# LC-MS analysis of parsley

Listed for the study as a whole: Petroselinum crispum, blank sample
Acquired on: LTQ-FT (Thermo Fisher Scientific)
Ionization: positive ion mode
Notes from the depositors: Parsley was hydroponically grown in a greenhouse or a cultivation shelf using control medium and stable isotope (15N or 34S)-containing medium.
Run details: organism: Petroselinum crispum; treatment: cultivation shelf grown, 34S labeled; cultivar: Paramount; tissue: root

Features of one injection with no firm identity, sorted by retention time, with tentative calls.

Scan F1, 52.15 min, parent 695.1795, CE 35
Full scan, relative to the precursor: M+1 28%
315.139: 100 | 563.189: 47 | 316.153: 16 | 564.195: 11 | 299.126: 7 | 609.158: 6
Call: Tentative formulas, best first: C25H36N4O17P+ 0.09. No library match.

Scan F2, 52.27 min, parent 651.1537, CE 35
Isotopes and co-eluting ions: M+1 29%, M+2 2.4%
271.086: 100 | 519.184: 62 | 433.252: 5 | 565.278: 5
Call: Tentative formulas, best first: C33H33O10P2+ 0.17. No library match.

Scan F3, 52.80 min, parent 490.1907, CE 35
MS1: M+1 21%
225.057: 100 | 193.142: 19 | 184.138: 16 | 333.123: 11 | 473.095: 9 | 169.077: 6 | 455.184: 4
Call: Tentative formulas, best first: C17H38N3O7P2S+ 0.18. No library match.

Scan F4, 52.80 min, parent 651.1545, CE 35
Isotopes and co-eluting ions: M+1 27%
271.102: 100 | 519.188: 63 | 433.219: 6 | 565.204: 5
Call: Tentative formulas, best first: C24H38NaO15P2+ 0.09. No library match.

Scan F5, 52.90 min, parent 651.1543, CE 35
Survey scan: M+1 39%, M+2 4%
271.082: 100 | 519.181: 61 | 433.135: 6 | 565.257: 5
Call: Tentative formulas, best first: C23H32N4O16P+ 0.09. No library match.

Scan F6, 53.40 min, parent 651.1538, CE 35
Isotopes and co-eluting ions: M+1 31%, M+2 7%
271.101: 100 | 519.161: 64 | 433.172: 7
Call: Ion formula C29H31O17+; adduct and structure open. This scan alone may not settle the call.

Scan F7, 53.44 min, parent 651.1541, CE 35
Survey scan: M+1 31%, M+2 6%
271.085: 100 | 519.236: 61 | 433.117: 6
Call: Ion formula C29H31O17+; adduct and structure open. This scan alone may not settle the call. Some main peaks are unassigned, so the spectrum may be mixed.

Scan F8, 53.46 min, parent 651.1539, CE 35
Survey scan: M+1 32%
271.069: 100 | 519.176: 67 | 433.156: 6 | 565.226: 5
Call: Ion formula C29H31O17+; adduct and structure open. This scan alone may not settle the call.

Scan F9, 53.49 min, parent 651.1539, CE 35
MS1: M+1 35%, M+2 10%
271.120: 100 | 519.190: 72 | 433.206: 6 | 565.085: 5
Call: Ion formula C29H31O17+; adduct and structure open. This scan alone may not settle the call.

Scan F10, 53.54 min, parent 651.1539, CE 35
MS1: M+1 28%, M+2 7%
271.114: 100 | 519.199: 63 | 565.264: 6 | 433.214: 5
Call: Ion formula C29H31O17+; adduct and structure open. This scan alone may not settle the call.

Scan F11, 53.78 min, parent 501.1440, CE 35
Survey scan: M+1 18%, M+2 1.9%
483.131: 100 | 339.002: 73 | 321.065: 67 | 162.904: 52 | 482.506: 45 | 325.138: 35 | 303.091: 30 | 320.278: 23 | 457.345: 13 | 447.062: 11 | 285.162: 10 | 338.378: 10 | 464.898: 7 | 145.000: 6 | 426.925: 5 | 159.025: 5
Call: No formula scored well. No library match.

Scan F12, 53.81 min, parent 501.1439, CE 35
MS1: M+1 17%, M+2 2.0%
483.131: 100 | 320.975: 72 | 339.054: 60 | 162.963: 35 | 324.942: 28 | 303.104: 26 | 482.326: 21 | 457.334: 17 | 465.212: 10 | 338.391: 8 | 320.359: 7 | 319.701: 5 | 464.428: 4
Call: Tentative formulas, best first: C24H26FN4O3S2+ 0.95. The first would be C24H25FN4O3S2 as [M+H]+. Assuming C24H26FN4O3S2+: peaks explained: 483.131 C24H24FN4O2S2+, 339.054 C16H11N4O3S+, 162.963 C3H3N2O2S2+. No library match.

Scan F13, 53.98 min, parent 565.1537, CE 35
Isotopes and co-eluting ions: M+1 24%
271.077: 100 = C19H11O2+ | 433.209: 46 | 403.144: 4
Call: Ion formula C26H29O14+; adduct and structure open. This scan alone may not settle the call. Estimated probability 0.98.
Candidates, with the chance of each: Apiin, O=c1cc(-c2ccc(O)cc2)oc2cc(OC3OC(CO)C(O)C(O)C3OC3OCC(O)(CO)C3O)cc(O)c12 as [M+H]+ 0.23; Pelargonidin 3-lathyroside, OCC1OC(Oc2cc3c(O)cc(O)cc3[o+]c2-c2ccc(O)cc2)C(OC2OCC(O)C(O)C2O)C(O)C1O as [M]+ 0.05; something else 0.72

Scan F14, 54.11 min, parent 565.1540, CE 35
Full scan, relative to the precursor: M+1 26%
271.149: 100 = C21H19+ | 433.154: 44 | 548.385: 6 | 403.234: 4
Call: Ion formula C26H29O14+; adduct and structure open. This scan alone may not settle the call. Estimated probability 0.98.
Candidates, with the chance of each: Apiin, O=c1cc(-c2ccc(O)cc2)oc2cc(OC3OC(CO)C(O)C(O)C3OC3OCC(O)(CO)C3O)cc(O)c12 as [M+H]+ 0.23; Pelargonidin 3-lathyroside, OCC1OC(Oc2cc3c(O)cc(O)cc3[o+]c2-c2ccc(O)cc2)C(OC2OCC(O)C(O)C2O)C(O)C1O as [M]+ 0.05; something else 0.72

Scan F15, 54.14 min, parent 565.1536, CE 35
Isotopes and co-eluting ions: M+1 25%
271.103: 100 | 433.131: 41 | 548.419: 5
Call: Tentative formulas, best first: C24H30NaO14+ 0.08. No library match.

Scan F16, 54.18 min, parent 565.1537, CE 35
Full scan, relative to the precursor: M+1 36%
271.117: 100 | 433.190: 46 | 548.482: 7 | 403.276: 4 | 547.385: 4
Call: Tentative formulas, best first: C19H34O17P+ 0.09. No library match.

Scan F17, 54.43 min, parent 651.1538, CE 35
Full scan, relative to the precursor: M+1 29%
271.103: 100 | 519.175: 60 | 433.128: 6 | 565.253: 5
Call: Tentative formulas, best first: C23H32N4O16P+ 0.10. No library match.

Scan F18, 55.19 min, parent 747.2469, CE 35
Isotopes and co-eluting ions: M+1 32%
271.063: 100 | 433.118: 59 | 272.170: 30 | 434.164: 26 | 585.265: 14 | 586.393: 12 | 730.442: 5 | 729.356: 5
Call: Tentative formulas, best first: C26H50N2NaO17P2+ 0.11. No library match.

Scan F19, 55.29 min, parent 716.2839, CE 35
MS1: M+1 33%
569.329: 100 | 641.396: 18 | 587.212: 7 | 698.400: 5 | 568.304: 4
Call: Tentative formulas, best first: C41H43NNaO9+ 0.09. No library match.

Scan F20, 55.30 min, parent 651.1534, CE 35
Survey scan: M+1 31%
271.096: 100 = C16H15O4+ | 519.170: 70 | 433.156: 5 | 565.102: 5
Call: Ion formula C29H31O17+; adduct and structure open. This scan alone may not settle the call. Estimated probability 0.96.

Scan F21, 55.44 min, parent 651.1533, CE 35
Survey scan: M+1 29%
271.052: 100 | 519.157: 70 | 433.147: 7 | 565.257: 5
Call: Tentative formulas, best first: C22H36O20P+ 0.60. The first would be C22H35O20P as [M+H]+. Assuming C22H36O20P+: peaks explained: 519.157 C18H31O17+, 433.147 C15H30O12P+, 271.052 C15H12O3P+. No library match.

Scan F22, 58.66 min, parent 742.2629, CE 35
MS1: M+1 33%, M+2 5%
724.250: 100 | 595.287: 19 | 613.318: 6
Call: Tentative formulas, best first: C32H50NNaO13PS+ 0.11. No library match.

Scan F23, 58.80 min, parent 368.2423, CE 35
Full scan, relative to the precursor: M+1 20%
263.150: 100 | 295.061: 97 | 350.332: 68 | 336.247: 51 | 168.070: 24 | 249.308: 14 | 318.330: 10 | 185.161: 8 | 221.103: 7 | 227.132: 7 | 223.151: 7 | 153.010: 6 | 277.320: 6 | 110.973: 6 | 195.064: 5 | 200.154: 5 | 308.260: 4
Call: Best ion formula, uncertain: C20H34NO5+. Some main peaks are unassigned, so the spectrum may be mixed.

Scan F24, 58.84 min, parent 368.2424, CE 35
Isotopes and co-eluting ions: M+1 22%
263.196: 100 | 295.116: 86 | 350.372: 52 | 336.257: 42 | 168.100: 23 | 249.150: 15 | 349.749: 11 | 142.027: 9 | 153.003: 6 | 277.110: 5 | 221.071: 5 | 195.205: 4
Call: Best ion formula, uncertain: C20H34NO5+. Some main peaks are unassigned, so the spectrum may be mixed.

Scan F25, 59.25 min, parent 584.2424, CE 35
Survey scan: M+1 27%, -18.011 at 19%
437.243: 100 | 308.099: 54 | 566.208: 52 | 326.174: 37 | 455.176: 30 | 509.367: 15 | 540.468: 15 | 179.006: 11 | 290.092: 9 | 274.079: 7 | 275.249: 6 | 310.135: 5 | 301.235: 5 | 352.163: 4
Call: Tentative formulas, best first: C30H38N3O7S+ 0.09. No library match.
